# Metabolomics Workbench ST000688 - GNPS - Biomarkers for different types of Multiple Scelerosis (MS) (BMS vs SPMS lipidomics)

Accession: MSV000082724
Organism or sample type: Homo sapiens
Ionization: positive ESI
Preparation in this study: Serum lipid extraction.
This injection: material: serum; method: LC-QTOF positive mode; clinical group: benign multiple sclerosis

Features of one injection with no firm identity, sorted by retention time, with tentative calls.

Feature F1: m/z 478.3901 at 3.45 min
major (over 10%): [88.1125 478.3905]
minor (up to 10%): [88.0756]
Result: Tentative composition C29H52NO4+. Class: Steroids and steroid derivatives. This scan alone may not settle the call.
Annotated peaks: 88.0756 C4H10NO+; 88.1125 C5H14N+; 478.3905 C29H52NO4+ (precursor)

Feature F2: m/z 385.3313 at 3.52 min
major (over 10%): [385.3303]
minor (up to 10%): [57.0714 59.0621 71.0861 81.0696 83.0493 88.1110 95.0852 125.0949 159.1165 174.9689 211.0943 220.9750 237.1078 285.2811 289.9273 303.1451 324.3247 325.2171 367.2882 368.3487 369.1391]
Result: Tentative composition C23H45O4+. This ion alone may not settle the call.

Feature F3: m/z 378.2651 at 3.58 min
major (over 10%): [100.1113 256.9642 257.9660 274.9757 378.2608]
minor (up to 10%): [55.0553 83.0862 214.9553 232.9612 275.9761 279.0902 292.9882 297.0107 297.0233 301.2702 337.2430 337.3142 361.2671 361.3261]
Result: C22H36NO4+; most likely C22H35NO4 as [M+H]+. No structure assigned. Class: Benzene and substituted derivatives.
Annotated peaks: 83.0862 C6H11+; 100.1113 C6H14N+; 378.2608 C22H36NO4+ (precursor)

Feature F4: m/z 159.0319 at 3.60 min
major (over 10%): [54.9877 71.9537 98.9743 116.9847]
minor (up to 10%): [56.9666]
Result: Reads as inorganic or metal-containing ion.

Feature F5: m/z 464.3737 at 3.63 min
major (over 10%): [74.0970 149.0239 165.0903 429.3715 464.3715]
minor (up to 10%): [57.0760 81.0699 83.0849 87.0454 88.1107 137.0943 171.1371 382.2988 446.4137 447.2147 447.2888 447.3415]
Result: Tentative composition C28H50NO4+. This scan alone may not settle the call.
Annotated peaks: 74.0970 C4H12N+; 137.0943 C9H13O+; 149.0239 C8H5O3+; 165.0903 C10H13O2+; 171.1371 C10H19O2+; 464.3715 C28H50NO4+ (precursor)

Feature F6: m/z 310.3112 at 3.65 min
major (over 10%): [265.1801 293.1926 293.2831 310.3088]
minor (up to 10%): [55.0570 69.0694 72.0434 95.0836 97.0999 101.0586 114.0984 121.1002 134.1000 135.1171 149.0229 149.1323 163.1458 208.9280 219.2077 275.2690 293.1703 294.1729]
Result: The ion is C20H40NO+. This scan alone may not settle the call.

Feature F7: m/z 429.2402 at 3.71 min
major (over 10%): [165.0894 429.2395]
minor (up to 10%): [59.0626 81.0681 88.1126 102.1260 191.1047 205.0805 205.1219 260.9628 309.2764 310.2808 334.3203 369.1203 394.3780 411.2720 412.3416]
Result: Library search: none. Formula: undetermined. Low-mass fragments fit 102.1260 C6H16N+, 88.1126 C5H14N+.

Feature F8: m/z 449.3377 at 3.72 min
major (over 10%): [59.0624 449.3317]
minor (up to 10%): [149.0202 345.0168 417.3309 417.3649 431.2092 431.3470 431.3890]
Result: Tentative composition C26H45N2O4+. This scan alone may not settle the call.

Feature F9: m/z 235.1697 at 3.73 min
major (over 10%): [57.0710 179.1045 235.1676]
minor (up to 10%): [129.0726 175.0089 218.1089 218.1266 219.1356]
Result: Tentatively 3,5-Ditert-butyl-4-hydroxybenzaldehyde, CC(C)(C)c1cc(C=O)cc(C(C)(C)C)c1O (C15H22O2, [M+H]+).
Candidates for C15H22O2 [M+H]+, with the chance of each: 3,5-Ditert-butyl-4-hydroxybenzaldehyde, CC(C)(C)c1cc(C=O)cc(C(C)(C)C)c1O: 68%; 3,5-Di-tert-butylsalicylaldehyde, CC(C)(C)c1cc(C=O)c(O)c(C(C)(C)C)c1: 19%; 3,5-Di-tert-butylbenzoic acid, CC(C)(C)c1cc(C(=O)O)cc(C(C)(C)C)c1: 3%; none of these: 10%
Annotated peaks: 57.0710 C4H9+; 179.1045 C11H15O2+; 219.1356 C14H19O2+; 235.1676 C15H23O2+ (precursor)

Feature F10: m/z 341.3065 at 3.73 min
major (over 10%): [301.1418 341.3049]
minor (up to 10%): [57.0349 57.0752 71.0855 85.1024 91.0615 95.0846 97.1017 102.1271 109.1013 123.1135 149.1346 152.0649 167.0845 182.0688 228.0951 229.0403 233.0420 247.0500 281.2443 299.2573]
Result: Tentative composition C21H41O3+.

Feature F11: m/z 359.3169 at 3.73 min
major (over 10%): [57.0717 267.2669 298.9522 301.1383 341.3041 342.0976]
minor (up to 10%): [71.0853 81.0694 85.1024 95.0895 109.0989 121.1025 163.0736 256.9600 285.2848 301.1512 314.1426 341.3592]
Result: Probably MG 18:0, C21H42O4, as [M+H]+. This scan alone may not settle the call.
Annotated peaks: 81.0694 C6H9+; 85.1024 C6H13+; 267.2669 C18H35O+; 341.3041 C21H41O3+

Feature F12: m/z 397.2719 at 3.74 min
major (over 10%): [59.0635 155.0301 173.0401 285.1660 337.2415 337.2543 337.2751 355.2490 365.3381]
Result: Tentative composition C21H42KO4+. This ion alone may not settle the call.

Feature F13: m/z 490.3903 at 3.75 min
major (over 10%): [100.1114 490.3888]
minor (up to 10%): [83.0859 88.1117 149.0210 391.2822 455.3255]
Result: C30H52NO4+; most likely C30H51NO4 as [M+H]+. No structure assigned.
Annotated peaks: 83.0859 C6H11+; 100.1114 C6H14N+; 391.2822 C24H39O4+; 490.3888 C30H52NO4+ (precursor)

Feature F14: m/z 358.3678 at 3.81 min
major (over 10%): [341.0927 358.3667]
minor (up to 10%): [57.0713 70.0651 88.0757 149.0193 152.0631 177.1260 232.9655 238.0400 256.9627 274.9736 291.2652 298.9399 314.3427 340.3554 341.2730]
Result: Tentative composition C22H48NO2+. The call may need more than this one scan.

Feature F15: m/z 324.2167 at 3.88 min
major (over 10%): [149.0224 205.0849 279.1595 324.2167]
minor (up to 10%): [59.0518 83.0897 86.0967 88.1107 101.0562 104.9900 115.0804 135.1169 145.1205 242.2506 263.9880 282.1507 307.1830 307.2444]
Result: Tentative composition C18H30NO4+. The call may need more than this one scan.
Candidates for C18H26O4 [M+NH4]+, with the chance of each: Dipentyl phthalate, CCCCCOC(=O)c1ccccc1C(=O)OCCCCC: 21%; none of these: 79%
Annotated peaks: 149.0224 C8H5O3+; 279.1595 C16H23O4+; 324.2167 C18H30NO4+ (precursor)

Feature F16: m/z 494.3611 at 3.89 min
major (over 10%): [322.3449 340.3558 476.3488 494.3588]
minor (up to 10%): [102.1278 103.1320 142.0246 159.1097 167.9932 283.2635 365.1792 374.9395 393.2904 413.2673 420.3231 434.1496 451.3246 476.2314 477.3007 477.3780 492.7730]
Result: Probably LPE O-20:1, C25H52NO6P, as [M+H]+.
Annotated peaks: 102.1278 C6H16N+; 283.2635 C18H35O2+; 322.3449 C22H44N+; 340.3558 C22H46NO+; 420.3231 C22H47NO4P+; 476.3488 C25H51NO5P+; 494.3588 C25H53NO6P+ (precursor)

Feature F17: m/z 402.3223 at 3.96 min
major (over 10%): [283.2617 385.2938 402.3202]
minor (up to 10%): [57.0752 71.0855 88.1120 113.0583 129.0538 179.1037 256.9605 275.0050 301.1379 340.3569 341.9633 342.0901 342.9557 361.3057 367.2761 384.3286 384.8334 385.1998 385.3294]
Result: Tentative composition C22H44NO5+.
Annotated peaks: 71.0855 C5H11+; 88.1120 C5H14N+; 113.0583 C6H9O2+; 283.2617 C18H35O2+; 385.2938 C22H41O5+; 402.3202 C22H44NO5+ (precursor)

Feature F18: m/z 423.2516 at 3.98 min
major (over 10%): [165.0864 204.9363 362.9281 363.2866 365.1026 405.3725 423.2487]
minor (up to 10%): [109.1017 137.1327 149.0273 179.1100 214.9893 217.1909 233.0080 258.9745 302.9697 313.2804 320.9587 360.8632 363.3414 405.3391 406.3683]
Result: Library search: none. Formula: undetermined. Low-mass fragments fit 137.1327 C10H17+, 109.1017 C8H13+.

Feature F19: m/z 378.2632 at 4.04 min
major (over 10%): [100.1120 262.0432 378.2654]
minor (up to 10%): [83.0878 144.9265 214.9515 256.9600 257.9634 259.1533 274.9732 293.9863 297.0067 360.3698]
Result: C22H36NO4+; most likely C22H35NO4 as [M+H]+. No structure assigned.
Annotated peaks: 100.1120 C6H14N+; 378.2654 C22H36NO4+ (precursor)

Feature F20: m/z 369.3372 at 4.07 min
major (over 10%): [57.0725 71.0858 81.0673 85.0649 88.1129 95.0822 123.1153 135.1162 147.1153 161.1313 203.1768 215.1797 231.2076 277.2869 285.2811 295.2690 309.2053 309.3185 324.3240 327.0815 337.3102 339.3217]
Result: Tentative composition C23H45O3+.

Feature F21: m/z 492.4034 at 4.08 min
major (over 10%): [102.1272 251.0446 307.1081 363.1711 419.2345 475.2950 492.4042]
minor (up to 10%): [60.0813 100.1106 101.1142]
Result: Tentative composition C28H55NNaO4+. This ion alone may not settle the call.

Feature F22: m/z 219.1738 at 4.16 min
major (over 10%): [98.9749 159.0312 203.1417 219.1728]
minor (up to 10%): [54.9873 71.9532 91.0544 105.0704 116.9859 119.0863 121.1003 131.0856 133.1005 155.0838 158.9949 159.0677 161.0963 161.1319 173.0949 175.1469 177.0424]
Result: The ion is C15H23O+. This scan alone may not settle the call.
